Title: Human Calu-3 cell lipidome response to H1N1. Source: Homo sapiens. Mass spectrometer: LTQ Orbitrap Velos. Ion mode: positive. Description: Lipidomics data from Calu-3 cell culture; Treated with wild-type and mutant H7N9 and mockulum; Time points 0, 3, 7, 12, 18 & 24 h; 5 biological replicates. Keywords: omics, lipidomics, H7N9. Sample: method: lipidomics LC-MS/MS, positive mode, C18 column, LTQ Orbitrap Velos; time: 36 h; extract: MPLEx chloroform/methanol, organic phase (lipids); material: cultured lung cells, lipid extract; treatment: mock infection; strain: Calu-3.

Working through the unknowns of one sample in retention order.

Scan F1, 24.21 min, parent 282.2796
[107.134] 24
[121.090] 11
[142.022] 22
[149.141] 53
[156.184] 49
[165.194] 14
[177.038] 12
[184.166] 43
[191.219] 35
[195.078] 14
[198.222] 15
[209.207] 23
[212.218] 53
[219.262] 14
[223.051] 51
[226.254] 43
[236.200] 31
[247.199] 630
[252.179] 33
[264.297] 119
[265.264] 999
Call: Best ion formula, uncertain: C18H36NO+. Much of the strong signal is not assigned to this ion.

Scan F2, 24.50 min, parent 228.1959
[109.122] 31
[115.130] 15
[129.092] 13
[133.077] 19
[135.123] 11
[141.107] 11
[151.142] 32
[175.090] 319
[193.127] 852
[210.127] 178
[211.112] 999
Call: Best ion formula, uncertain: C13H26NO2+. This scan alone may not settle the call. Much of the strong signal is not assigned to this ion.

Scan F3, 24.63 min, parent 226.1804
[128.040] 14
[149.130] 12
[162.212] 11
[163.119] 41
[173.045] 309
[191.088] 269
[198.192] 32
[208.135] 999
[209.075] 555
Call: Best ion formula, uncertain: C13H24NO2+. This scan alone may not settle the call. Much of the strong signal is not assigned to this ion.

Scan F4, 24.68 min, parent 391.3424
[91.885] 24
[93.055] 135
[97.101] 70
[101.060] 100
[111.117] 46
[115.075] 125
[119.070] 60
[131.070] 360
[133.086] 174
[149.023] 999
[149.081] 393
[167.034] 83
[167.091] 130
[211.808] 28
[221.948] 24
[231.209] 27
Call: Likely formula C22H46O5 ([M+H]+, ion C22H47O5+). (p = 0.88).
Possible structures for C22H46O5 [M+H]+ (probability): CC(C)CCCC(C)CCCC(C)CCCOCC(O)COCC(O)CO 28%; 3-(3-hexadecoxy-2-hydroxypropoxy)propane-1,2-diol, CCCCCCCCCCCCCCCCOCC(O)COCC(O)CO 13%; CCCCC(CC)COCC(O)COCC(O)COCC(CC)CCCC 7%; not listed 52%
Peak assignments: m/z 93.055 C3H9O3+; m/z 97.101 C7H13+; m/z 101.060 C5H9O2+; m/z 111.117 C8H15+; m/z 115.075 C6H11O2+; m/z 119.070 C5H11O3+; m/z 131.070 C6H11O3+; m/z 149.081 C6H13O4+; m/z 167.091 C6H15O5+

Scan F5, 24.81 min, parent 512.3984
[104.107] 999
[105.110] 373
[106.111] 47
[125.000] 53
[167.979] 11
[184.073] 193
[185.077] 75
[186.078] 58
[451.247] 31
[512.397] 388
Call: Best ion formula, uncertain: C26H57NO6P+. The selected precursor is its M+2 isotope peak. (p = 0.77)

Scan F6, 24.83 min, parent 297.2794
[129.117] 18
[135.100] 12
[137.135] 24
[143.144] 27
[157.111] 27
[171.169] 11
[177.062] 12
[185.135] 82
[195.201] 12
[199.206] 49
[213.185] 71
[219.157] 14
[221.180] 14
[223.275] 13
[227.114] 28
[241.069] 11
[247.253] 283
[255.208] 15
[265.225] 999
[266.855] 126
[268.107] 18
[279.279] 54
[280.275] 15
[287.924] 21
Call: Composition C19H37O2+; not identified further. This scan alone may not settle the call. Much of the strong signal is not assigned to this ion.

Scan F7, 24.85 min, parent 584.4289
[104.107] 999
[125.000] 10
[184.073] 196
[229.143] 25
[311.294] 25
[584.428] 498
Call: By mass alone: 104.107 C5H14NO+. Often a marker: 104.107 (choline); isomers are possible. Candidate ion formulas, none certain: C29H63NO8P+, score 0.50. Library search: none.

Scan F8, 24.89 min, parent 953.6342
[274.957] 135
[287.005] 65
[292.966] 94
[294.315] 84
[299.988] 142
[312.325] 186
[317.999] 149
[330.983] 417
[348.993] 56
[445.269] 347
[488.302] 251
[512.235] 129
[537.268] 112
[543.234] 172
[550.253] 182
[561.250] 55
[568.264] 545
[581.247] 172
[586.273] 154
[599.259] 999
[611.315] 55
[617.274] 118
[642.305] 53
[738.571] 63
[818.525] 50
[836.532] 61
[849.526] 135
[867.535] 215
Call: Tentatively the lipid LPE O-18:1 (C23H48NO6P, [2M+Na]+). Another ion of the same compound would help confirm this. (p = 0.64).
Peak assignments: m/z 294.315 C20H40N+; m/z 312.325 C20H42NO+; m/z 568.264 C21H48NO12P2+; m/z 818.525 C37H83NNaO12P2+

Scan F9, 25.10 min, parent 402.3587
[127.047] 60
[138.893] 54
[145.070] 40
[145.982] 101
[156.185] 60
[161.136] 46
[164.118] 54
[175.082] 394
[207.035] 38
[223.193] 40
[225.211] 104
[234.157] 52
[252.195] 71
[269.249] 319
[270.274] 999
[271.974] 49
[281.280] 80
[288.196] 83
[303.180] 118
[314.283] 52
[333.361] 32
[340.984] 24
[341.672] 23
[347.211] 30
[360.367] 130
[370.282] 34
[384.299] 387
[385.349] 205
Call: Composition C23H48NO4+; not identified further. This scan alone may not settle the call.

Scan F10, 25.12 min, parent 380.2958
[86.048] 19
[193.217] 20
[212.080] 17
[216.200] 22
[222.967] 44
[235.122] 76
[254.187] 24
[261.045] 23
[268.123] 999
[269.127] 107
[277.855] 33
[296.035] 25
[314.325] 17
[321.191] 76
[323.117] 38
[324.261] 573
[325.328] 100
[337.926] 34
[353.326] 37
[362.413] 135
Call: Composition C26H38NO+; not identified further. This scan alone may not settle the call.

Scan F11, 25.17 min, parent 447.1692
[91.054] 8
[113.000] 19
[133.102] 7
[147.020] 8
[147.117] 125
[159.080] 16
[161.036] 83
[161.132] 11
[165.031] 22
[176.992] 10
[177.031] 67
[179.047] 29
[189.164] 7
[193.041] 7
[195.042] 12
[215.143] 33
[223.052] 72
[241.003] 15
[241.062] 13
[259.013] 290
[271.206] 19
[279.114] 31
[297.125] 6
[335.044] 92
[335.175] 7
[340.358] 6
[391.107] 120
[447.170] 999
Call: Neutral losses: C4H8 to 391.107. By mass alone: 147.117 C11H15+. Candidate ion formulas, none certain: C20H33O7P2+, score 0.14. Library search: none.

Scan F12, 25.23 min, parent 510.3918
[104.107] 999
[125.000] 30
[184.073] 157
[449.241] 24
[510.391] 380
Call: Probably LPC O-18:0, C26H56NO6P, as [M+H]+. (p = 0.75).
Peak assignments: m/z 104.107 C5H14NO+; m/z 184.073 C5H15NO4P+; m/z 510.391 C26H57NO6P+ precursor

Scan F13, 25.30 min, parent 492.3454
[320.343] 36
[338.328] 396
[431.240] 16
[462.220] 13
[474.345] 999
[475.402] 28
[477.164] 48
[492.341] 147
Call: Composition C25H51NO6P+; not identified further. This scan alone may not settle the call. Much of the strong signal is not assigned to this ion.

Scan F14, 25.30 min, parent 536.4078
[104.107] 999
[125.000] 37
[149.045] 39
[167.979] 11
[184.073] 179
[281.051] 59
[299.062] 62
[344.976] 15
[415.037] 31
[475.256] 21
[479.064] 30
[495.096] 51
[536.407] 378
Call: Likely formula C28H58NO6P ([M+H]+, ion C28H59NO6P+). Likely class: Glycerophospholipids. (p = 0.89).
Peak assignments: m/z 104.107 C5H14NO+; m/z 184.073 C5H15NO4P+; m/z 536.407 C28H59NO6P+ precursor

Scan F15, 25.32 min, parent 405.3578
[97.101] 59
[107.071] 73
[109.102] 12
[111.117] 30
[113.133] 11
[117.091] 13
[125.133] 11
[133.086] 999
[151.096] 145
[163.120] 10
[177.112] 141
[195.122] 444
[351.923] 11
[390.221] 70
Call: [M+H]+ of C23H48O5; a weak lead is 2-[2-[2-(2-pentadecoxyethoxy)ethoxy]ethoxy]ethanol, CCCCCCCCCCCCCCCOCCOCCOCCOCCO or something close to it. Likely class: Organooxygen compounds. (p = 0.54).
Possible structures for C23H48O5 [M+H]+ (probability): 2-[2-[2-(2-pentadecoxyethoxy)ethoxy]ethoxy]ethanol, CCCCCCCCCCCCCCCOCCOCCOCCOCCO 54%; not listed 46%
Peak assignments: m/z 97.101 C7H13+; m/z 107.071 C4H11O3+; m/z 151.096 C6H15O4+; m/z 195.122 C8H19O5+

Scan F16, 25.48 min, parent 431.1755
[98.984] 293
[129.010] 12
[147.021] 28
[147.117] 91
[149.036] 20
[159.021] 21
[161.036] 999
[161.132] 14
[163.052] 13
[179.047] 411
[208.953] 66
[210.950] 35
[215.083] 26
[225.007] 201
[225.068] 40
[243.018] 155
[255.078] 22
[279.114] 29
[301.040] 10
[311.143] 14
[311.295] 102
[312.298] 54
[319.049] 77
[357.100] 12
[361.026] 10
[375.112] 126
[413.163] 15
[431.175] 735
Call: Best ion formula, uncertain: C20H33O6P2+. (p = 0.52).
Possible structures for C20H32O6P2 [M+H]+ (probability): COP1OCC2(CO1)COP(Oc1ccc(C(C)(C)C)cc1C(C)(C)C)OC2 (in silico) 18%; not listed 82%
Peak assignments: m/z 147.117 C11H15+; m/z 161.036 C6H10O3P+; m/z 225.007 C6H11O5P2+; m/z 225.068 C11H14O3P+; m/z 243.018 C6H13O6P2+; m/z 319.049 C12H17O6P2+; m/z 375.112 C16H25O6P2+; m/z 431.175 C20H33O6P2+ precursor

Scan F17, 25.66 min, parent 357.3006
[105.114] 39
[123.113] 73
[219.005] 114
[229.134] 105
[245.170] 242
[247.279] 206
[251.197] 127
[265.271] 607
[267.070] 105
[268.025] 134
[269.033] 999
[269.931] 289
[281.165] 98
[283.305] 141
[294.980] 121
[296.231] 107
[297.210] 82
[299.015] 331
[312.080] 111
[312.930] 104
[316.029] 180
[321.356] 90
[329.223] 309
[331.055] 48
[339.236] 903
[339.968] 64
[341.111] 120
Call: Composition C21H41O4+; not identified further. This scan alone may not settle the call. Much of the strong signal is not assigned to this ion.

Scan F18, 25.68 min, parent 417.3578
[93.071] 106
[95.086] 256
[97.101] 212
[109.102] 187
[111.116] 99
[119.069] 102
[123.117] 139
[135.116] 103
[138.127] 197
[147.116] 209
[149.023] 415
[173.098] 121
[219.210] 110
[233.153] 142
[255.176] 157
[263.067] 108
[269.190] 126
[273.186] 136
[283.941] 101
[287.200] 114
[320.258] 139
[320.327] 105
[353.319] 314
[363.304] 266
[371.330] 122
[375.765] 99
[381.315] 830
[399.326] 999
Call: By mass alone: 147.116 C11H15+, 135.116 C10H15+, 123.117 C9H15+, 111.116 C8H15+, 109.102 C8H13+, 97.101 C7H13+, 95.086 C7H11+. Formula: undetermined. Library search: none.

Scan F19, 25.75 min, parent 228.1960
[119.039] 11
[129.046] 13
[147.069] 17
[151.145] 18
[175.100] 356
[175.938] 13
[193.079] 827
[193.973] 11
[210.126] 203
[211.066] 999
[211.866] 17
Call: Best ion formula, uncertain: C13H26NO2+. Much of the strong signal is not assigned to this ion.
